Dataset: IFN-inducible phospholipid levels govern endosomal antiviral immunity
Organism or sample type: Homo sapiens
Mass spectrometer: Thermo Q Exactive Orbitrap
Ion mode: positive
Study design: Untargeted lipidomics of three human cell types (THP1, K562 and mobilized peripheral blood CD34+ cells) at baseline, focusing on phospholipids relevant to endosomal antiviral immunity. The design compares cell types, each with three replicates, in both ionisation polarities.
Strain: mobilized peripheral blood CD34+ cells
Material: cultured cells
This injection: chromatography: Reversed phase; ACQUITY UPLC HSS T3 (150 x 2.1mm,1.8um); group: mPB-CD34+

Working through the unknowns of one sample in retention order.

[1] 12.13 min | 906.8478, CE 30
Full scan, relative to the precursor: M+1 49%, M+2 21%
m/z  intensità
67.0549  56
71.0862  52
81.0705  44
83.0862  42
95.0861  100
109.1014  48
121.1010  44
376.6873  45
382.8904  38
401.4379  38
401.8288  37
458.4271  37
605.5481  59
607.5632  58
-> Tentative composition C57H112NO6+.
Peak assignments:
- 67.0549 C5H7+
- 71.0862 C5H11+
- 81.0705 C6H9+
- 83.0862 C6H11+
- 95.0861 C7H11+
- 109.1014 C8H13+
- 121.1010 C9H13+

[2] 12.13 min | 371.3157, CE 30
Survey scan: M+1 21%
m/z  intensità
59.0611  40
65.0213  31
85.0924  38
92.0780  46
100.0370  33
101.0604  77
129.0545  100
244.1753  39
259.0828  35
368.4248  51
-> Tentative composition C22H43O4+. Much of the strong signal is not assigned to this ion.

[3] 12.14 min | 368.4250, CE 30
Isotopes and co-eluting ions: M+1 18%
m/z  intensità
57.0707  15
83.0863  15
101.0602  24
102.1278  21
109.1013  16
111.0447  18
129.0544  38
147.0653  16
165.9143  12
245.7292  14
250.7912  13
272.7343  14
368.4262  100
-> Tentative composition C25H54N+. This scan alone may not settle the call.

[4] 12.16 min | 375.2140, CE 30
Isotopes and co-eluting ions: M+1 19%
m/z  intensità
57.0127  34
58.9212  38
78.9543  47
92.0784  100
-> Ion formula C17H36KO6+; adduct and structure open. This ion alone may not settle the call. Much of the strong signal is not assigned to this ion.

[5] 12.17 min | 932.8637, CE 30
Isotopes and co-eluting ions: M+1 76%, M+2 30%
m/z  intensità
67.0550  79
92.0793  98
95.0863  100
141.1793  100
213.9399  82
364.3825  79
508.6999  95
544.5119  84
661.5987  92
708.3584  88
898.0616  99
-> Tentative composition C59H114NO6+. Much of the strong signal is not assigned to this ion.

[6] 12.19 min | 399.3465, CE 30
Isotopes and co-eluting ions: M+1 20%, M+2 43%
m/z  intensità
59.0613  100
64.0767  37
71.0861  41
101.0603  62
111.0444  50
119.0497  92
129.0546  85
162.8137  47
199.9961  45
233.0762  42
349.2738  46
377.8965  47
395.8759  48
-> Tentative composition C24H47O4+. Much of the strong signal is not assigned to this ion.

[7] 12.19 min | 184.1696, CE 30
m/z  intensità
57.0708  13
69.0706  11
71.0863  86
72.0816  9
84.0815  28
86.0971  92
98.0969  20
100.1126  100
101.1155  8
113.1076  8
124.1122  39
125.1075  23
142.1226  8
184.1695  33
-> Ion C11H22NO+, likely [M+H]+ of C11H21NO; structure open. The spectrum may be mixed.
Peak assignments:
- 57.0708 C4H9+
- 69.0706 C5H9+
- 71.0863 C5H11+
- 72.0816 C4H10N+
- 84.0815 C5H10N+
- 86.0971 C5H12N+ loss of C6H10O
- 98.0969 C6H12N+ loss of C5H10O
- 100.1126 C6H14N+ loss of C5H8O
- 124.1122 C8H14N+ loss of C3H8O
- 142.1226 C8H16NO+ loss of C3H6
- 184.1695 C11H22NO+ precursor

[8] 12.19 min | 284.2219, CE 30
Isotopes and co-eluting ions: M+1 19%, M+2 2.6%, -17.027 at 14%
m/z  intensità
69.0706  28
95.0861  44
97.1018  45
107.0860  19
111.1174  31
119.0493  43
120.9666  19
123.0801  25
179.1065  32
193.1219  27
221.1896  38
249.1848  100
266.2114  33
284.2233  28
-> Tentative composition C16H30NO3+.

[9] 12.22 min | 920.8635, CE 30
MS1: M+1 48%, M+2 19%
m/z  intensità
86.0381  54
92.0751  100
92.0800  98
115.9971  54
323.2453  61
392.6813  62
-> Tentative composition C58H114NO6+. Much of the strong signal is not assigned to this ion.

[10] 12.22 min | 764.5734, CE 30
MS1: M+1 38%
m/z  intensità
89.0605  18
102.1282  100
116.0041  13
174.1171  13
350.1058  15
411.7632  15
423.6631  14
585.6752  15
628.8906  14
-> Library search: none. No formula scored well. Fragments with one fitting formula: 102.1282 C6H16N+, 89.0605 C4H9O2+. Possible markers: 89.0605 (polyethylene glycol unit).

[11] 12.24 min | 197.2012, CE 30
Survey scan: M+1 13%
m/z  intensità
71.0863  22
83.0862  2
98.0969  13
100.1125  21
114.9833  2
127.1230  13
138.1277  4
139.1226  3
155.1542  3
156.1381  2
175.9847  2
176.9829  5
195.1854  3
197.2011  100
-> Ion C12H25N2+, likely [M+H]+ of C12H24N2; structure open.
Peak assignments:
- 71.0863 C5H11+
- 83.0862 C6H11+
- 98.0969 C6H12N+ loss of C6H13N
- 100.1125 C6H14N+ loss of C6H11N
- 127.1230 C7H15N2+ loss of C5H10
- 138.1277 C9H16N+ loss of C3H9N
- 139.1226 C8H15N2+ loss of C4H10
- 155.1542 C9H19N2+ loss of C3H6
- 197.2011 C12H25N2+ precursor

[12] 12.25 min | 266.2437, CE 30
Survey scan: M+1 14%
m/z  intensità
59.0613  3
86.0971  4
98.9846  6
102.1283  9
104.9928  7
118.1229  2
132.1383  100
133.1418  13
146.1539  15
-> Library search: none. No formula scored well. Fragments with one fitting formula: 132.1383 C7H18NO+, 102.1283 C6H16N+.

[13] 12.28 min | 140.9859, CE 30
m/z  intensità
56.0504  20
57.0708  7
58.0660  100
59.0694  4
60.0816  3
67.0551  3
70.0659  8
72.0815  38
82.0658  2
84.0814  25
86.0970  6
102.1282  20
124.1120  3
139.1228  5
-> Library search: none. No formula scored well. The spectrum may be mixed.

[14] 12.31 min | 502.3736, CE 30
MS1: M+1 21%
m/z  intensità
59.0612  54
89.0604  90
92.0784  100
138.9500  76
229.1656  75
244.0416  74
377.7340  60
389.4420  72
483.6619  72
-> Tentative composition C27H52NO7+. This scan alone may not settle the call. Much of the strong signal is not assigned to this ion.

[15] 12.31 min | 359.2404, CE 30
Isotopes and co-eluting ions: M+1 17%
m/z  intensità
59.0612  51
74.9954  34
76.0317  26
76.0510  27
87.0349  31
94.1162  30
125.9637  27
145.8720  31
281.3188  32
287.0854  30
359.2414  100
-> Ion formula C17H36NaO6+; adduct and structure open. This ion alone may not settle the call. Much of the strong signal is not assigned to this ion.

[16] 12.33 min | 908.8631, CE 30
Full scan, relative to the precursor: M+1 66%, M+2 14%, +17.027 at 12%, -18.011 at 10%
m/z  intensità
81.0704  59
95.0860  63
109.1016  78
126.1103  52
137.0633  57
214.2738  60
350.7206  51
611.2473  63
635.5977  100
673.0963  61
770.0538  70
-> Tentative composition C57H114NO6+.

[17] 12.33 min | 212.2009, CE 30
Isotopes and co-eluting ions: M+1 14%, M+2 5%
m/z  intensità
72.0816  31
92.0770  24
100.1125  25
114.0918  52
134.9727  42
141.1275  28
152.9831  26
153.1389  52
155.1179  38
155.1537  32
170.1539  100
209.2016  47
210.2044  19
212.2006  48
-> Ion C13H26NO+, likely [M+H]+ of C13H25NO; structure open.

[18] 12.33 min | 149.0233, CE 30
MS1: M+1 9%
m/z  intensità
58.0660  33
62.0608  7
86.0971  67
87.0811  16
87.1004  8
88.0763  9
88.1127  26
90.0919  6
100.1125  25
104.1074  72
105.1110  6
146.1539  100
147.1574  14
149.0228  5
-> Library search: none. No formula scored well.

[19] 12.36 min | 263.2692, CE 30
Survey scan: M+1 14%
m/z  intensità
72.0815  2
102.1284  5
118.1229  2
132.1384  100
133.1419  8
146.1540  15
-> Ion C14H35N2O2+, likely [2M+H]+ of C7H17NO; structure open. Class: Organonitrogen compounds. This ion alone may not settle the call.
Peak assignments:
- 102.1284 C6H16N+
- 132.1384 C7H18NO+
- 146.1540 C8H20NO+

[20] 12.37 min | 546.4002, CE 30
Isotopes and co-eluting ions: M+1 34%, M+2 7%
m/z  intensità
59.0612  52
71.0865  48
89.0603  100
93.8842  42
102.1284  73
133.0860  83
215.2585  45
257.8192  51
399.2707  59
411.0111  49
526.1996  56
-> Tentative composition C29H56NO8+.

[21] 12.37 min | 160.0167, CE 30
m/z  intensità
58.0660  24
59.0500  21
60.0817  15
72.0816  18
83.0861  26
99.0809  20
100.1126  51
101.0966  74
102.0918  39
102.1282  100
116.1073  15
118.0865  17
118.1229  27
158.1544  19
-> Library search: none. No formula scored well. Fragments with one fitting formula: 59.0500 C3H7O+. The spectrum may be mixed.

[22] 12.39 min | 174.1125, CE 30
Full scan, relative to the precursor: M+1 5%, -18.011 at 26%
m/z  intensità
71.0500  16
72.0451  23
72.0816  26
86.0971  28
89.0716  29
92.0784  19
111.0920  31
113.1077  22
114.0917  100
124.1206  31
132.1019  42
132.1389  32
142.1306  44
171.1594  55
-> Ion C8H16NO3+, likely [M+H]+ of C8H15NO3; structure open. Much of the strong signal is not assigned to this ion.

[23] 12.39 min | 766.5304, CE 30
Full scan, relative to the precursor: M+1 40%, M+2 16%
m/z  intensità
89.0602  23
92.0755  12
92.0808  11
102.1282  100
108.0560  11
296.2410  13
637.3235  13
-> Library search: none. No formula scored well. Fragments with one fitting formula: 108.0560 C5H6N3+, 102.1282 C6H16N+, 89.0602 C4H9O2+. Possible markers: 89.0602 (polyethylene glycol unit).

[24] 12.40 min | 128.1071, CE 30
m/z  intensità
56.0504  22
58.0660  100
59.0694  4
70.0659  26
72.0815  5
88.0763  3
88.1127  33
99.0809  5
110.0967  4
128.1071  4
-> Ion C7H14NO+, likely [M+H]+ of C7H13NO; structure open. The spectrum may be mixed.
Peak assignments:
- 56.0504 C3H6N+ loss of C4H8O
- 58.0660 C3H8N+ loss of C4H6O
- 70.0659 C4H8N+ loss of C3H6O
- 72.0815 C4H10N+ loss of C3H4O
- 99.0809 C6H11O+ loss of CH3N
- 110.0967 C7H12N+ loss of H2O
- 128.1071 C7H14NO+ precursor

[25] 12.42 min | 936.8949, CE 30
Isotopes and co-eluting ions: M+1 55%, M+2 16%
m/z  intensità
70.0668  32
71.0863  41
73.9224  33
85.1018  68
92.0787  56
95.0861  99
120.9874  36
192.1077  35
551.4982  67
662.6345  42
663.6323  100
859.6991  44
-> Ion C59H118NO6+, likely [M+NH4]+ of C59H114O6; structure open.

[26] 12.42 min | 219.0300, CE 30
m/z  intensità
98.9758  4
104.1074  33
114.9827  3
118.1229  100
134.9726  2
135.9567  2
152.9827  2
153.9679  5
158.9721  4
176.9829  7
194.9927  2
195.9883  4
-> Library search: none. No formula scored well. The spectrum may be mixed.

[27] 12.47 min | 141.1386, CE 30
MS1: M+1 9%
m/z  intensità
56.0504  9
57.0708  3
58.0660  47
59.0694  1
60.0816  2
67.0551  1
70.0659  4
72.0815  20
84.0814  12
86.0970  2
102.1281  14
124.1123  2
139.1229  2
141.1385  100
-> Ion C8H17N2+, likely [M+H]+ of C8H16N2; structure open.
Peak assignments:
- 56.0504 C3H6N+ loss of C5H11N
- 57.0708 C4H9+ loss of C4H8N2
- 58.0660 C3H8N+ loss of C5H9N
- 60.0816 C3H10N+ loss of C5H7N
- 70.0659 C4H8N+ loss of C4H9N
- 72.0815 C4H10N+ loss of C4H7N
- 84.0814 C5H10N+ loss of C3H7N
- 86.0970 C5H12N+ loss of C3H5N
- 102.1281 C6H16N+ loss of C2HN
- 141.1385 C8H17N2+ precursor

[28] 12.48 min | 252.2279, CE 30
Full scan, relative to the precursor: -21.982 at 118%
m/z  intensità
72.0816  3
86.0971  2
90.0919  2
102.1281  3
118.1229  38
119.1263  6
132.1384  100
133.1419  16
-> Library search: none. No formula scored well. Fragments with one fitting formula: 132.1384 C7H18NO+, 118.1229 C6H16NO+.

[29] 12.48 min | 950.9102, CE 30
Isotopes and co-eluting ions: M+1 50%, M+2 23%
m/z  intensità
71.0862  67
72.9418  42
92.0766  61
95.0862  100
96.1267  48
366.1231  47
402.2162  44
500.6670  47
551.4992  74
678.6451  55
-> Ion C60H120NO6+, likely [M+NH4]+ of C60H116O6; structure open.
